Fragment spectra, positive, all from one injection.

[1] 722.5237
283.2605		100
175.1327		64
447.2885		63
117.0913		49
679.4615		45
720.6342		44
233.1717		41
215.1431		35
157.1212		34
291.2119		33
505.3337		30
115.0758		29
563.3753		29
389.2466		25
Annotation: Fragments with one fitting formula: 117.0913 C6H13O2+, 115.0758 C6H11O2+. RT = 618 s

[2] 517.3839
233.1136		100 = C12H18NaO3+
235.1299		26 = C12H20NaO3+
234.1171		18
517.3830		18 = C30H54NaO5+ (precursor)
251.1236		5 = C12H20NaO4+
261.1462		4
106.0721		3
195.1292		3
252.1288		2
233.1658		2
Annotation: Ion C30H54NaO5+, likely [M+Na]+ of C30H54O5; structure open. RT = 619 s

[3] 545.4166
261.1449		100 = C14H22NaO3+
262.1468		50
545.4155		27 = C32H58NaO5+ (precursor)
543.3986		23
283.2664		15
235.1298		10 = C12H20NaO3+
107.0826		10
175.1084		9 = C10H16NaO+
209.1140		9 = C10H18NaO3+
81.0688		9 = C6H9+
337.1028		9
291.2019		8
275.1585		8
325.1583		8
Annotation: Ion C32H58NaO5+, likely [M+Na]+ of C32H58O5; structure open. A better scan would help confirm this. RT = 626 s

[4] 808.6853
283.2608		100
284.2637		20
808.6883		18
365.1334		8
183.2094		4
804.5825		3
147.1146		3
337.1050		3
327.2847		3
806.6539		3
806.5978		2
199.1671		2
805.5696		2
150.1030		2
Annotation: Tentative composition C45H94NO10+. A better scan would help confirm this. RT = 631 s

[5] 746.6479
309.2774		100 = C20H37O2+
311.2890		31
310.2767		24
312.2989		14
744.5409		9
743.5364		8
725.4866		8
283.2626		7 = C18H35O2+
149.1360		7
465.3366		7
743.4897		7
746.6548		7 = C43H88NO8+ (precursor)
337.1054		6
679.6060		5
Annotation: Tentative composition C43H88NO8+. This ion alone may not settle the call. RT = 633 s

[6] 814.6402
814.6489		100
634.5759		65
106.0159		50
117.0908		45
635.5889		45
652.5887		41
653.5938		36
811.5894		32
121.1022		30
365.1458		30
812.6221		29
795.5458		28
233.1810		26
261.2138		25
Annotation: Tentative composition C46H88NO10+. A better scan would help confirm this. RT = 635 s

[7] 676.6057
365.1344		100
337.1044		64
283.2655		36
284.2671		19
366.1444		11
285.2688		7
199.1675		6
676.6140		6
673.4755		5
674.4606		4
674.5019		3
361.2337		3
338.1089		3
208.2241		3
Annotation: Tentative composition C39H82NO7+. RT = 635 s

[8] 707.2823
365.1333		100
227.1991		50 = C14H27O2+
311.2932		32
366.1357		16
158.9637		11
367.1412		10
703.5026		9
705.5205		9
312.2904		7
704.5500		6
243.0989		6 = C13H16NaO3+
183.1006		6 = C10H15O3+
705.4785		5
365.0931		5
Annotation: Tentative composition C40H44NaO10+. A better scan would help confirm this. RT = 636 s

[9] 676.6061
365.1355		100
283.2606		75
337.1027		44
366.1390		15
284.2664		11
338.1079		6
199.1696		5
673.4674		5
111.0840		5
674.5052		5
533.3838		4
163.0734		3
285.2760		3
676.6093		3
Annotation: Tentative composition C39H82NO7+. RT = 637 s

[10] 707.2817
365.1351		100 = C20H22NaO5+
366.1385		29
311.2952		17
705.4844		9
703.5229		9
312.3062		8
704.5130		7
705.5243		7
310.2841		7
243.0957		6
309.2923		6
704.5529		6
141.0975		5
397.3797		5
Annotation: Tentative composition C40H44NaO10+. RT = 640 s

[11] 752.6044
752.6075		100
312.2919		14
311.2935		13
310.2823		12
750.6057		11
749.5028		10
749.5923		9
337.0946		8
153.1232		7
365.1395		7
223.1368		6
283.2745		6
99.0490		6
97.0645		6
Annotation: Fragments with one fitting formula: 97.0645 C6H9O+. RT = 641 s

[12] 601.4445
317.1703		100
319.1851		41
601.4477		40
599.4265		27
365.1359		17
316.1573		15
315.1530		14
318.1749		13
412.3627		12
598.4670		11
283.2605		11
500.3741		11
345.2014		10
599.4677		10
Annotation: Tentative composition C37H61O6+. A better scan would help confirm this. Some main peaks are unassigned, so the spectrum may be mixed. RT = 641 s

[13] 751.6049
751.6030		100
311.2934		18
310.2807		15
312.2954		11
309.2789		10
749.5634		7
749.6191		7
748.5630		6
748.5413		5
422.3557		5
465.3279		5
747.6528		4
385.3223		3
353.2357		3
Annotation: Tentative composition C45H83O8+. RT = 642 s

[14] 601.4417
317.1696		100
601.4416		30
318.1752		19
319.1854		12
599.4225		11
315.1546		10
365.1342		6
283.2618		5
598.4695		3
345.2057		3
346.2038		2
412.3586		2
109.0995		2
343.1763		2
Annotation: Tentative composition C37H61O6+. A better scan would help confirm this. Some main peaks are unassigned, so the spectrum may be mixed. RT = 644 s

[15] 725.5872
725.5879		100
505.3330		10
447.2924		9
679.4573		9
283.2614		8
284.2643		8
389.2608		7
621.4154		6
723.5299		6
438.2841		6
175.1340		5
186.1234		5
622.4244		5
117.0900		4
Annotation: Tentative composition C41H82NaO8+. This ion alone may not settle the call. RT = 644 s

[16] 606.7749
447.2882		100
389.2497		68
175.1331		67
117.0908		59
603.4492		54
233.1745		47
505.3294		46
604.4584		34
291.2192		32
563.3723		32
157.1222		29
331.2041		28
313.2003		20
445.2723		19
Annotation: Fragments with one fitting formula: 157.1222 C9H17O2+, 117.0908 C6H13O2+. RT = 651 s

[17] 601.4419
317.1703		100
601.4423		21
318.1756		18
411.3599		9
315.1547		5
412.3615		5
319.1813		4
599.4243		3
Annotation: Tentative composition C37H61O6+. A better scan would help confirm this. Some main peaks are unassigned, so the spectrum may be mixed. RT = 652 s

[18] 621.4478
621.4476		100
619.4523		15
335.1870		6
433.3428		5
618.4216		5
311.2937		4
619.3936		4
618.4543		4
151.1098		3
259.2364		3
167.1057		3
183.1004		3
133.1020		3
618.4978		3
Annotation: Tentative composition C38H62NaO5+. This ion alone may not settle the call. RT = 654 s

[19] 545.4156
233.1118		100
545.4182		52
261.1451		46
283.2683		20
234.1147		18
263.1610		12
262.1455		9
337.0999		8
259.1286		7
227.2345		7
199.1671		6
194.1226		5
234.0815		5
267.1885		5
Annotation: Tentative composition C32H58NaO5+. A better scan would help confirm this. Some main peaks are unassigned, so the spectrum may be mixed. RT = 658 s

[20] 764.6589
283.2619		100 = C18H35O2+
307.2614		25 = C20H35O2+
284.2653		16
764.6585		9 = C43H90NO9+ (precursor)
133.0878		5
761.5474		4
309.2773		4
183.2094		4
761.5947		3
629.4606		3
762.5344		3
308.2652		3
177.1117		3
327.2883		2
Annotation: Tentative composition C43H90NO9+. RT = 660 s.
Chance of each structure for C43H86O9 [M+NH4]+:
  CCCCCCCCCCCCCCCC(=O)OCCOCCOCCOCCOCCOCCOCCOCCCCCCCCCCCCC, p=0.48
  other, p=0.52

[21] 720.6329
283.2621		100 = C18H35O2+
284.2666		24
307.2607		10 = C20H35O2+
308.2633		4
117.0907		3
718.6026		3
447.2847		3
285.2720		3
720.6353		2 = C41H86NO8+ (precursor)
87.0439		2
175.1324		2
717.5553		2
133.0876		2
Annotation: Tentatively CCCCCCCCCCCCCCCC(=O)OCCOCCOCCOCCOCCOCCOCCCCCCCCCCCCC or a related isomer (C41H82O8, [M+NH4]+). RT = 661 s.
Chance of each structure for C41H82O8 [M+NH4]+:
  CCCCCCCCCCCCCCCC(=O)OCCOCCOCCOCCOCCOCCOCCCCCCCCCCCCC, p=0.63
  other, p=0.37

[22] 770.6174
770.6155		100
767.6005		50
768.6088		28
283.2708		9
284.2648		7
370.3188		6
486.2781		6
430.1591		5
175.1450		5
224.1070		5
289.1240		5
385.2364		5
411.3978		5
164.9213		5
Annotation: Unassigned. RT = 661 s

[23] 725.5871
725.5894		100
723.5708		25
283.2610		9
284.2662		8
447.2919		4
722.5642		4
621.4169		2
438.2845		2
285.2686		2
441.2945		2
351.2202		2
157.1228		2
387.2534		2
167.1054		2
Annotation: Tentative composition C41H82NaO8+. This ion alone may not settle the call. RT = 662 s

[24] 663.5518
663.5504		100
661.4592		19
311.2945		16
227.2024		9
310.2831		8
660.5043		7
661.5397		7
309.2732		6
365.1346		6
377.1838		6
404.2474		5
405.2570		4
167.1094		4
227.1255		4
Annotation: Tentative composition C41H75O6+. A better scan would help confirm this. RT = 664 s

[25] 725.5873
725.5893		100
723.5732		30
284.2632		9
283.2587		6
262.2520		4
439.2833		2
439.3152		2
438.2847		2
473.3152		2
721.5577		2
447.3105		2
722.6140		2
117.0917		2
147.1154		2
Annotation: Tentative composition C41H82NaO8+. This ion alone may not settle the call. RT = 666 s

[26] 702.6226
309.2763		100 = C20H37O2+
310.2801		24
311.2941		20 = C20H39O2+
365.1350		14
699.5422		6
309.2177		5
283.2628		4
312.2956		3
387.2531		3
177.1143		3
447.3207		3
133.0842		3
309.3335		2
417.2215		2
Annotation: Tentative composition C41H84NO7+. RT = 666 s

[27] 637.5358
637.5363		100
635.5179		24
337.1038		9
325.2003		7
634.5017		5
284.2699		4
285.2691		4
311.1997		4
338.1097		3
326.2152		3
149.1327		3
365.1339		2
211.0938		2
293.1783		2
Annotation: Tentative composition C39H73O6+. A better scan would help confirm this. RT = 668 s

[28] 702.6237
309.2785		100 = C20H37O2+
310.2804		25
311.2946		15 = C20H39O2+
417.2202		8
365.1378		5
443.3479		5
699.5308		4
699.4736		3
419.2379		3
447.3094		3
646.4343		3
702.6237		3 = C41H84NO7+ (precursor)
418.2277		3
700.4886		2
Annotation: Tentative composition C41H84NO7+. RT = 669 s

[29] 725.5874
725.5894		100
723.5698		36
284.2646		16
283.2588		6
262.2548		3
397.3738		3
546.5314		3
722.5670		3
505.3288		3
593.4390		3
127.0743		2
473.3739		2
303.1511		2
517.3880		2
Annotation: Tentative composition C41H82NaO8+. This ion alone may not settle the call. RT = 670 s

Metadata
Species: Homo sapiens
Instrument: maXis
Study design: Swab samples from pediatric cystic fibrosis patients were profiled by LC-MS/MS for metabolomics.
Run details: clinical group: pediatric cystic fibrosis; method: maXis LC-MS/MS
Data set: Pediatric CF samples
